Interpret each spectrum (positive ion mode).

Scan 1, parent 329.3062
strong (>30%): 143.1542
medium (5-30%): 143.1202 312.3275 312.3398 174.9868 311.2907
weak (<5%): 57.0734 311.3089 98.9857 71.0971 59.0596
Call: Tentative composition C20H41O3+. A better scan would help confirm this. Some main peaks are unassigned, so the spectrum may be mixed. Eluted at 3.9 min.

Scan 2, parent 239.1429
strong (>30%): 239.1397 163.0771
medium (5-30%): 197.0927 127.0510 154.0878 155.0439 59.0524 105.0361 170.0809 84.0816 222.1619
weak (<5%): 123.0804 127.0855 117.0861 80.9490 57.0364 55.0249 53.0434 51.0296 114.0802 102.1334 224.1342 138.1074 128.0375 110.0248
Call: No confident formula. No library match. Eluted at 3.9 min.

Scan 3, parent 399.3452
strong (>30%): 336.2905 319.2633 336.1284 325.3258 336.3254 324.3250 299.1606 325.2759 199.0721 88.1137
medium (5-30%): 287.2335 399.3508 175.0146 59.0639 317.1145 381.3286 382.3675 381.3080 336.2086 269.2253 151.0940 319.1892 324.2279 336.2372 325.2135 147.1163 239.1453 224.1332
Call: Tentative composition C24H47O4+. The call may need more than this one scan. Eluted at 4.0 min.

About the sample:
Organism: Mus musculus
Material: retinal tissue
Genotype: ABCA1/ABCG1 double knockout, macrophage specific (LysM Cre)
Time: 1 year old
Sex: female
Method: QTOF positive mode
Data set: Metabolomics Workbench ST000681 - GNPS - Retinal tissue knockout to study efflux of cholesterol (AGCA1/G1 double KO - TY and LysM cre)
